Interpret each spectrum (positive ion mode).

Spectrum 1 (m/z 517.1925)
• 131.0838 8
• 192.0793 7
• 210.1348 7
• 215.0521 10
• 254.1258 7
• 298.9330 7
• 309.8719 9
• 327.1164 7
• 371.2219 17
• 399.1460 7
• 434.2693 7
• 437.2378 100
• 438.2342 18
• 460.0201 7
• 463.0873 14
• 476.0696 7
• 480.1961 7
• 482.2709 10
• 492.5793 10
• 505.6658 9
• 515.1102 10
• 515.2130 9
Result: Best ion formula, uncertain: C18H38NaO13S+. This ion alone may not settle the call. RT = 2.6 min

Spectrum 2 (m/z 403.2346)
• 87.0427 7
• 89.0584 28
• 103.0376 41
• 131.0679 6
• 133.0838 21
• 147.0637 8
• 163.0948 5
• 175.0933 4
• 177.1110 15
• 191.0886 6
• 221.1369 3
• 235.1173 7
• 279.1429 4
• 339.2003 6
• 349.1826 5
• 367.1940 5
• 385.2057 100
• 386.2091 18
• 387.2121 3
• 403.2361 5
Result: Likely magnesium adduct ion: MgC14H36N4O6Na+. Estimated probability 0.73. RT = 2.6 min

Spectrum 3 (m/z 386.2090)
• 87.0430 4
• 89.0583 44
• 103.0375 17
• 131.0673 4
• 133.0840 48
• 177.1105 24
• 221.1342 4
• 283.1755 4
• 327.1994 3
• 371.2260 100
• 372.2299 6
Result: Likely magnesium adduct ion: MgC13H34N2O9+. A better scan would help confirm this. Estimated probability 0.72. RT = 2.6 min

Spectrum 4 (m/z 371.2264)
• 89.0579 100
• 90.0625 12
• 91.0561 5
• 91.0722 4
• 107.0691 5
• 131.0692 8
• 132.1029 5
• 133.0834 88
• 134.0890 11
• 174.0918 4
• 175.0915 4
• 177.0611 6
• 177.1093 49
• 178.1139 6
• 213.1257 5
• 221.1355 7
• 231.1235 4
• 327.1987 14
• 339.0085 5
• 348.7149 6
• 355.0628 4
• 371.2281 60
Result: Ion formula C16H35O9+; adduct and structure open. A better scan would help confirm this. Some main peaks are unassigned, so the spectrum may be mixed. RT = 2.7 min

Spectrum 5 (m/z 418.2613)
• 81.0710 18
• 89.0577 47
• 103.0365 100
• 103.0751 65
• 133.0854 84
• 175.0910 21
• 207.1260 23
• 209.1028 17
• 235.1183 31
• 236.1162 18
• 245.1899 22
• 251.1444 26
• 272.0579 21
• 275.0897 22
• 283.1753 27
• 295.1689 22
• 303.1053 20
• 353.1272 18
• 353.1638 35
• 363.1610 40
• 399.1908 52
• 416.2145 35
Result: By mass alone: 103.0751 C5H11O2+. RT = 2.7 min

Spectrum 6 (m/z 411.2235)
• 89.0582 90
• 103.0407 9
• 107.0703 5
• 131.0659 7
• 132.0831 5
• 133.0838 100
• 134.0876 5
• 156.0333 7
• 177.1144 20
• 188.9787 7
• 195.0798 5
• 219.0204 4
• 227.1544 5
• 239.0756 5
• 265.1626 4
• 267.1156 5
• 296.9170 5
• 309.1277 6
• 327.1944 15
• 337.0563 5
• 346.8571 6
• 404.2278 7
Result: Best ion formula, uncertain: C18H35O10+. A better scan would help confirm this. Some main peaks are unassigned, so the spectrum may be mixed. RT = 2.7 min

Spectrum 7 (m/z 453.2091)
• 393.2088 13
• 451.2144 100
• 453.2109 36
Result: Best ion formula, uncertain: C18H38KO10+. This ion alone may not settle the call. Some main peaks are unassigned, so the spectrum may be mixed. RT = 2.7 min

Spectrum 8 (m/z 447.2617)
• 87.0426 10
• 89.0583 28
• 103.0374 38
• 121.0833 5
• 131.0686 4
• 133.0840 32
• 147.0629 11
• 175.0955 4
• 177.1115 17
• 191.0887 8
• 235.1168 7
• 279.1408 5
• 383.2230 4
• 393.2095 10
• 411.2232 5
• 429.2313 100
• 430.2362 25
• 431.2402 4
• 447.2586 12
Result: By mass alone: 89.0583 C4H9O2+, 87.0426 C4H7O2+. RT = 2.7 min

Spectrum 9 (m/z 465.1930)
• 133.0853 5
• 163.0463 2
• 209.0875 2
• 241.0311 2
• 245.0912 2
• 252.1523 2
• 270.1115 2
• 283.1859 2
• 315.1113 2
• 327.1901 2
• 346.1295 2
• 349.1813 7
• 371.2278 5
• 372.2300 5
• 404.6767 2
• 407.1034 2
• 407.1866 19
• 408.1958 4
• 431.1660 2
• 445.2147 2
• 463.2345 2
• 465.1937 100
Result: Best ion formula, uncertain: C18H34NaO12+. A better scan would help confirm this. Estimated probability 0.74. RT = 2.8 min.
Peaks: 465.1937 C18H34NaO12+ (precursor); 349.1813 C14H30NaO8+; 283.1859 C14H28NaO4+

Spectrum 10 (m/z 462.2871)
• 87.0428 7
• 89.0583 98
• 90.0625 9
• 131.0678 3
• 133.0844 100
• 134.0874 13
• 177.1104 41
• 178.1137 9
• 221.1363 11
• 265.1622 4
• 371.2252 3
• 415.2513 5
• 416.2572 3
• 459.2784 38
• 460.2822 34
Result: By mass alone: 89.0583 C4H9O2+, 87.0428 C4H7O2+. RT = 2.8 min

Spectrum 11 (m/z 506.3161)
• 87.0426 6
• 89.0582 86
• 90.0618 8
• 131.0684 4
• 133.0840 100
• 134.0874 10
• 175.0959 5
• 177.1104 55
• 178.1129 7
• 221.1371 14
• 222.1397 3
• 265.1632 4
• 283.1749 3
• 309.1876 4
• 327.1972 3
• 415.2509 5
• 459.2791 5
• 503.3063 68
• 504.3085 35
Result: By mass alone: 89.0582 C4H9O2+, 87.0426 C4H7O2+. RT = 2.9 min

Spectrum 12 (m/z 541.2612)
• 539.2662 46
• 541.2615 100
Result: Best ion formula, uncertain: C22H46KO12+. This ion alone may not settle the call. RT = 2.9 min

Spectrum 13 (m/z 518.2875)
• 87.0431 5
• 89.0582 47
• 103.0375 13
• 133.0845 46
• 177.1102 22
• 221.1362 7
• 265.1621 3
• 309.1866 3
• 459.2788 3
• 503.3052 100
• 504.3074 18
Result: By mass alone: 103.0375 C4H7O3+, 89.0582 C4H9O2+. RT = 2.9 min

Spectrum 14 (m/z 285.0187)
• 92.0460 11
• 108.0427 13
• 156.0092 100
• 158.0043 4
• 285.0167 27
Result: Tentatively Sulfachloropyridazine, Nc1ccc(S(=O)(=O)Nc2ccc(Cl)nn2)cc1 (C10H9ClN4O2S, [M+H]+). A better scan would help confirm this. Estimated probability 0.51. RT = 2.9 min.
Ranked candidates for C10H9ClN4O2S [M+H]+: Sulfachloropyridazine, Nc1ccc(S(=O)(=O)Nc2ccc(Cl)nn2)cc1 (51%); Sulfaclozine, Nc1ccc(S(=O)(=O)Nc2cncc(Cl)n2)cc1 (30%); other (19%)
Peaks: 285.0167 C10H10ClN4O2S+ (precursor); 156.0092 C4H4N4OS+•

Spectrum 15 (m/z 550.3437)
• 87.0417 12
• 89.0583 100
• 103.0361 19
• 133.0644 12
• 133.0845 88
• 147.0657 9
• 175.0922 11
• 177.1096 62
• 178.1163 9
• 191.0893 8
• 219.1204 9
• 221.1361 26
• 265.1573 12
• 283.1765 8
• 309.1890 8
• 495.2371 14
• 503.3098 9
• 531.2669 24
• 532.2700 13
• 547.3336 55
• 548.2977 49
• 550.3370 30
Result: Ion C23H52NO13+, likely [M+NH4]+ of C23H48O13; structure open. RT = 2.9 min

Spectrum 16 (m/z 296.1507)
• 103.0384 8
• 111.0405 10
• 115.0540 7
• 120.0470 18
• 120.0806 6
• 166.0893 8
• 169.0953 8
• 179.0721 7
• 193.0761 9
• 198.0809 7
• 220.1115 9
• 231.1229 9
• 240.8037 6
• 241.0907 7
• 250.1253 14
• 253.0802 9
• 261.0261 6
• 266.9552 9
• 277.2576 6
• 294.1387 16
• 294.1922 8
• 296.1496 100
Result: Best ion formula, uncertain: C15H22NO5+. This spectrum alone may not be enough to confirm it. RT = 3.0 min

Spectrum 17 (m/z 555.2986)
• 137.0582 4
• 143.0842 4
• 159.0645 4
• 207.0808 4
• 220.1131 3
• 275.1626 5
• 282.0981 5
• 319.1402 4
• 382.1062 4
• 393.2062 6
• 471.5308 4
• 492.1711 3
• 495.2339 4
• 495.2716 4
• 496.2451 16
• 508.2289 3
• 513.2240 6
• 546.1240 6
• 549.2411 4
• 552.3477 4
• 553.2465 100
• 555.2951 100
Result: Ion formula C23H48NaO13+; adduct and structure open. This ion alone may not settle the call. RT = 3.0 min

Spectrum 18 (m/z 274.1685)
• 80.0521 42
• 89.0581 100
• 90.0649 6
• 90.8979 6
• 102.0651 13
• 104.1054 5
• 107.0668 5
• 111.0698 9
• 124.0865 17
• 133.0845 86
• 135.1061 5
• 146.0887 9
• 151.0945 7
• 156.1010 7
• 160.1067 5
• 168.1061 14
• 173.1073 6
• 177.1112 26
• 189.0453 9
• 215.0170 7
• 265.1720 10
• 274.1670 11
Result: By mass alone: 102.0651 C3H8N3O+. RT = 3.0 min

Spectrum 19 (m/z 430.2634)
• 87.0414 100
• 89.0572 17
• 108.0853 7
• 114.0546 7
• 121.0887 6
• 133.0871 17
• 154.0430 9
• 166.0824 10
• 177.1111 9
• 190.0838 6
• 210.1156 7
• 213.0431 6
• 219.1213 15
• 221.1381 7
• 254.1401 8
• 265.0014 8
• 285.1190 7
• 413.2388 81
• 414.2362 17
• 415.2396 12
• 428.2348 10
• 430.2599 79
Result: By mass alone: 114.0546 C5H8NO2+. RT = 3.0 min

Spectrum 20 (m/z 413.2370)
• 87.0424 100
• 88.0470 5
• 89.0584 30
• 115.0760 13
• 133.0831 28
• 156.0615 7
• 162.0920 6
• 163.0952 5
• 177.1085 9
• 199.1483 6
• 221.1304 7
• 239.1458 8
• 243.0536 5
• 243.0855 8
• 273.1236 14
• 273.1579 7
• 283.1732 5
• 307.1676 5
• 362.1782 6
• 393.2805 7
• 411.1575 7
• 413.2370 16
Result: Ion formula C18H37O10+; adduct and structure open. A better scan would help confirm this. Some main peaks are unassigned, so the spectrum may be mixed. RT = 3.0 min

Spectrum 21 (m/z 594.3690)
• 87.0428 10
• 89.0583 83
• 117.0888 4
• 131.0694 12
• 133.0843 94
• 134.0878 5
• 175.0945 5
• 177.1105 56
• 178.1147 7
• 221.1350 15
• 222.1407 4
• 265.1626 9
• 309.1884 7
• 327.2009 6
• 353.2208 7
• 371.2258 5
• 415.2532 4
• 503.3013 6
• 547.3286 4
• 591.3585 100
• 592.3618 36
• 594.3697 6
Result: Ion C25H56NO14+, likely [M+NH4]+ of C25H52O14; structure open. Class: Organooxygen compounds. Estimated probability 0.89. RT = 3.0 min.
Ranked candidates for C25H52O14 [M+NH4]+: OCCOCCOCCOCCOCCOCCOCCOCCOCCOCCOCCOCCOCO (in silico) (8%); OCCOCCOCCOCCOCCOCCOCCOCCOCCOCCOCCOCC(O)CO (in silico) (5%); other (87%)
Peaks: 594.3697 C25H56NO14+ (precursor); 547.3286 C24H51O13+ (loss of CH5NO); 503.3013 C22H47O12+ (loss of C3H9NO2); 415.2532 C18H39O10+; 371.2258 C16H35O9+; 327.2009 C14H31O8+; 309.1884 C14H29O7+; 265.1626 C12H25O6+; 175.0945 C8H15O4+; 131.0694 C6H11O3+; 89.0583 C4H9O2+; 87.0428 C4H7O2+

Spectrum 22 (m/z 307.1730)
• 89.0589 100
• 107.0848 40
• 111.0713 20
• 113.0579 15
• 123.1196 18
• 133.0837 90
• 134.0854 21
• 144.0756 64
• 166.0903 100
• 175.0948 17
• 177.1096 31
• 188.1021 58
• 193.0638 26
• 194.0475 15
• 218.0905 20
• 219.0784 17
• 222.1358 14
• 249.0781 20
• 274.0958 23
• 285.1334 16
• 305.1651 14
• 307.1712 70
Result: By mass alone: 144.0756 C5H10N3O2+, 107.0848 C8H11+, 89.0589 C4H9O2+. RT = 3.0 min

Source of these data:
Organism or sample type: Homo sapiens
MS platform: maXis impact HD
Sample metadata: material: stool (fecal swab); extract: 90% ethanol-water; method: reverse-phase C18 LC-MS, maXis Impact HD qTOF
Dataset: American Gut Phase 1 - Metabolomics
